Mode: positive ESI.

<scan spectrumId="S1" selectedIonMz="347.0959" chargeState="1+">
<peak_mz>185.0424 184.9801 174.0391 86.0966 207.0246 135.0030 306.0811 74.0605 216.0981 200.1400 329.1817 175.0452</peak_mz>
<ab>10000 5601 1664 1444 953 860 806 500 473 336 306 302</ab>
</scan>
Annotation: Mass differences fit C6H10O5 to 185.0424. By mass alone: 86.0966 C5H12N+, 74.0605 C3H8NO+. No formula scored well. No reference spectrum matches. It comes off at 59 s.

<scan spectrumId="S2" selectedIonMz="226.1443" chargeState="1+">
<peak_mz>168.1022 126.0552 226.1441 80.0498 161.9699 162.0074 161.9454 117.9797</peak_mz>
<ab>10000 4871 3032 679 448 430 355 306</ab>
<annotation>"C9H14NO2+ (C3H6O lost)" "C6H8NO2+ (C6H12O lost)" "C12H20NO3+ precursor" "C5H6N+ (C7H14O3 lost)" "" "" "" ""</annotation>
</scan>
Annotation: Best ion formula, uncertain: C12H20NO3+. Another ion of the same compound would help confirm this. It comes off at 95 s.

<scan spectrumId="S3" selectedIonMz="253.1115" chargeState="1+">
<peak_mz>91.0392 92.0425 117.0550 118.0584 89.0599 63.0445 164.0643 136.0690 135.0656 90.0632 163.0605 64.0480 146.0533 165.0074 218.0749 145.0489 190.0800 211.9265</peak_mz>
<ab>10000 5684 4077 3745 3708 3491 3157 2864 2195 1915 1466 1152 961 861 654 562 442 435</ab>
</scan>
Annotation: Tentatively 2-[2-(2-hydroxypropanoyloxy)propanoyloxy]propanoic acid, CC(O)C(=O)OC(C)C(=O)OC(C)C(=O)O (C9H14O7, [M+NH4]+). The selected precursor is its M+1 isotope peak. It comes off at 203 s.

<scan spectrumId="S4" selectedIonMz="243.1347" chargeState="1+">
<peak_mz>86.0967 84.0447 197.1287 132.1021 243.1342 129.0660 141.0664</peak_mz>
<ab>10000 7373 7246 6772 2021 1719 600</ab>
<annotation>"C5H12N+ (C6H7NO4 lost)" "C4H6NO+ (C7H13NO3 lost)" "C10H17N2O2+ (CH2O2 lost)" "C6H14NO2+ (C5H5NO2 lost)" "C11H19N2O4+ precursor" "C5H9N2O2+ (C6H10O2 lost)" "C6H9N2O2+ (C5H10O2 lost)"</annotation>
</scan>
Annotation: C11H19N2O4+; most likely C11H18N2O4 as [M+H]+. No structure assigned. It comes off at 214 s.
Chance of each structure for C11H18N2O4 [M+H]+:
- 3-(5-butan-2-yl-3,6-dioxopiperazin-2-yl)propanoic acid, CCC(C)C1NC(=O)C(CCC(=O)O)NC1=O (5%)
- PyroglutamylIsoleucine, CCC(C)C(NC(=O)C1CCC(=O)N1)C(=O)O (5%)
- Pyroglutamylleucine, CC(C)CC(NC(=O)C1CCC(=O)N1)C(=O)O (5%)
- none of these (85%)

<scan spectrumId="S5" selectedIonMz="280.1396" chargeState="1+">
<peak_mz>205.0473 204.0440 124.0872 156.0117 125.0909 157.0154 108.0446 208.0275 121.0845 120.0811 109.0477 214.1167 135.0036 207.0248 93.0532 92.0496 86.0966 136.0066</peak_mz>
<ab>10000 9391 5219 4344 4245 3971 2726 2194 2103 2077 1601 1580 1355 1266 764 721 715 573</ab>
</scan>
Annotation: By mass alone: 124.0872 C6H10N3+, 86.0966 C5H12N+. No formula scored well. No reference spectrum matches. It comes off at 222 s.

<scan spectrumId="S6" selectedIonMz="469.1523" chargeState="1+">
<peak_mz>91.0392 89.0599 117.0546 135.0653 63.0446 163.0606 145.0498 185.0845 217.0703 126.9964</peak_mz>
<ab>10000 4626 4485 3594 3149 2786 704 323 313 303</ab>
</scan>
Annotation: By mass alone: 163.0606 C6H11O5+, 145.0498 C6H9O4+, 135.0653 C5H11O4+, 117.0546 C5H9O3+, 91.0392 C3H7O3+, 89.0599 C4H9O2+, 63.0446 C2H7O2+. Formula candidates: C21H26N4NaO5S+ 0.10. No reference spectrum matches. It comes off at 224 s.

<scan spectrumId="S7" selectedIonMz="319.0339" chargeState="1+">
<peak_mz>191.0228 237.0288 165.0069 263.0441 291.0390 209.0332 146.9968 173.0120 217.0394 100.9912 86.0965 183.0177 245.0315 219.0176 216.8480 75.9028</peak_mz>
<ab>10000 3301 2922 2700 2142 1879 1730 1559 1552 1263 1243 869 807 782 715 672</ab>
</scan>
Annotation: Mass differences fit CO to 291.0390. By mass alone: 86.0965 C5H12N+. No formula scored well. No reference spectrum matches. It comes off at 225 s.

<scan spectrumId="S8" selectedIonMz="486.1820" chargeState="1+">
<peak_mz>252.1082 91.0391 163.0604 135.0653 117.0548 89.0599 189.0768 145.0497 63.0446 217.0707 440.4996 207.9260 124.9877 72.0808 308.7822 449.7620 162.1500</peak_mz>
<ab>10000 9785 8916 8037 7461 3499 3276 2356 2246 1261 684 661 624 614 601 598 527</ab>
<annotation>"C9H18NO7+" "C3H7O3+" "C6H11O5+" "C5H11O4+" "C5H9O3+" "C4H9O2+" "C8H13O5+" "C6H9O4+" "C2H7O2+" "C9H13O6+" "" "" "" "" "" "" "C8H20NO2+"</annotation>
</scan>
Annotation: Best ion formula, uncertain: C18H32NO14+. It comes off at 225 s.

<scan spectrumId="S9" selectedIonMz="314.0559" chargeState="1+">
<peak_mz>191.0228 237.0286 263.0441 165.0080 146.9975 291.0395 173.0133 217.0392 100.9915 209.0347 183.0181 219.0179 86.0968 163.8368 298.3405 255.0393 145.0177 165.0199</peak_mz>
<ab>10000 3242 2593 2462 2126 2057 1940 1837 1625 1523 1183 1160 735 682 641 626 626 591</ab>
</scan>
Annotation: Reads as metal adduct ion. It comes off at 228 s.

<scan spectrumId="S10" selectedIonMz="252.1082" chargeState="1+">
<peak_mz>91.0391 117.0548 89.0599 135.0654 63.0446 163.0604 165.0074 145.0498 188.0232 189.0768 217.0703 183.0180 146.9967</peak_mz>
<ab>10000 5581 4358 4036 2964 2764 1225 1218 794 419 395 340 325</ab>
<annotation>"C3H7O3+ (C6H11NO4 lost)" "C5H9O3+ from *C(C)OC(=O)C(C)O" "C4H9O2+ (C5H9NO5 lost)" "C5H11O4+ (C4H7NO3 lost)" "C2H7O2+ (C7H11NO5 lost)" "C6H11O5+ (C3H7NO2 lost)" "" "C6H9O4+ (C3H9NO3 lost)" "" "C8H13O5+ from *C(C)OC(=O)C(C)OC(=O)C(C)O" "" "" ""</annotation>
</scan>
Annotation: Likely 2-[2-(2-hydroxypropanoyloxy)propanoyloxy]propanoic acid, CC(O)C(=O)OC(C)C(=O)OC(C)C(=O)O (C9H14O7, [M+NH4]+). It comes off at 230 s.
Chance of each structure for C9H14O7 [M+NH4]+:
- 2-[2-(2-hydroxypropanoyloxy)propanoyloxy]propanoic acid, CC(O)C(=O)OC(C)C(=O)OC(C)C(=O)O (75%)
- none of these (25%)

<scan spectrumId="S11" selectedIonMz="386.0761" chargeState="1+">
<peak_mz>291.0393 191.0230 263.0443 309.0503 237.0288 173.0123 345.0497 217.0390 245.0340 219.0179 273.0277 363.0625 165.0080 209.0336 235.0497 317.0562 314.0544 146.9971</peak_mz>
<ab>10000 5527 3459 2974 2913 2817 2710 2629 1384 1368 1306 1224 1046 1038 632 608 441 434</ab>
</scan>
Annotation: Reads as metal adduct ion. It comes off at 325 s.

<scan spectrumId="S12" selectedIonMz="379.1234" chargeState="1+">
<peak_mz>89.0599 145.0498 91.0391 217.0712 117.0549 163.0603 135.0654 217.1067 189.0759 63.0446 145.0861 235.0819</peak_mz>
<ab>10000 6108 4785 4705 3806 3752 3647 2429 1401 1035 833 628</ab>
<annotation>"C4H9O2+" "C6H9O4+" "C3H7O3+" "C9H13O6+ (C6H10O5 lost)" "C5H9O3+" "C6H11O5+" "C5H11O4+" "C10H17O5+ (C5H6O6 lost)" "C8H13O5+ (C7H10O6 lost)" "C2H7O2+" "C7H13O3+" "C9H15O7+ (C6H8O4 lost)"</annotation>
</scan>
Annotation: Best ion formula, uncertain: C15H23O11+. It comes off at 413 s.
Chance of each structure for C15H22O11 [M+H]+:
- CC(O)C(=O)OC(C)C(=O)OC(C)C(=O)OC(C)C(=O)OC(C)C(=O)O (52%)
- none of these (48%)

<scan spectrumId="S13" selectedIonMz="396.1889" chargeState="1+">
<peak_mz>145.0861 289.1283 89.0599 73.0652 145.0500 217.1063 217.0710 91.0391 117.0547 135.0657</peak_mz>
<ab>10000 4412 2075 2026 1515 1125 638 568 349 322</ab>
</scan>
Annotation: By mass alone: 145.0861 C7H13O3+, 145.0500 C6H9O4+, 91.0391 C3H7O3+, 89.0599 C4H9O2+, 73.0652 C4H9O+. No formula scored well. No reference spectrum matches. It comes off at 418 s.

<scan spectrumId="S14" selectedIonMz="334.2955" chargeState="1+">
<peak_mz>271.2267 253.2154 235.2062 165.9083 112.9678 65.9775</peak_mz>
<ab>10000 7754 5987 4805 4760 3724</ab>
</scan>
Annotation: Best ion formula, uncertain: C18H40NO4+. It comes off at 510 s.

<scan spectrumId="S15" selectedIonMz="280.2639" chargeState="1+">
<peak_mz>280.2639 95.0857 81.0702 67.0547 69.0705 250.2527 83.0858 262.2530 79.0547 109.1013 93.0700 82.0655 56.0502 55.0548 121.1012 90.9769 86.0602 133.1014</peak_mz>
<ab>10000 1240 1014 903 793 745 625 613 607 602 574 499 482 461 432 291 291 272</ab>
<annotation>"C18H34NO+ precursor" "C7H11+ (C11H23NO lost)" "C6H9+ (C12H25NO lost)" "C5H7+" "C5H9+" "C17H32N+ (CH2O lost)" "C6H11+ (C12H23NO lost)" "C18H32N+ (H2O lost)" "C6H7+" "C8H13+ (C10H21NO lost)" "C7H9+ (C11H25NO lost)" "C5H8N+ (C13H26O lost)" "C3H6N+" "C4H7+" "C9H13+ (C9H21NO lost)" "" "C4H8NO+ (C14H26 lost)" "C10H13+ (C8H21NO lost)"</annotation>
</scan>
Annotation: Tentatively the lipid SPB 18:2;O2 (C18H35NO2, [M+H-H2O]+). It comes off at 550 s.

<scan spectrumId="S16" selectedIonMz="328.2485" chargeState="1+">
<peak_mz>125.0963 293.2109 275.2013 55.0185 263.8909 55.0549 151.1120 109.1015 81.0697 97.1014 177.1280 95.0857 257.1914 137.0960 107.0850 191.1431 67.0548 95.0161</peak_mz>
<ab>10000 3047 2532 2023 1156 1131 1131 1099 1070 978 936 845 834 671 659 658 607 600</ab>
<annotation>"C8H13O+" "C18H29O3+ (H2O + NH3 lost)" "C18H27O2+ (2 H2O + NH3 lost)" "C3H3O+" "" "C4H7+" "C10H15O+ (C8H19NO3 lost)" "C8H13+" "C6H9+" "C7H13+" "C12H17O+ (C6H17NO3 lost)" "C7H11+" "C18H25O+ (H9NO3 lost)" "C9H13O+ (C9H21NO3 lost)" "C8H11+" "" "C5H7+" ""</annotation>
</scan>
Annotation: C18H34NO4+; most likely C18H30O4 as [M+NH4]+. No structure assigned. A better scan would help confirm this. It comes off at 659 s.

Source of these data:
MS platform: Q Exactive
Method: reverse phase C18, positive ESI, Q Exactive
Material: Pickles
Extract: methanol-water 1:1
Title: Burger ingredients common human diet
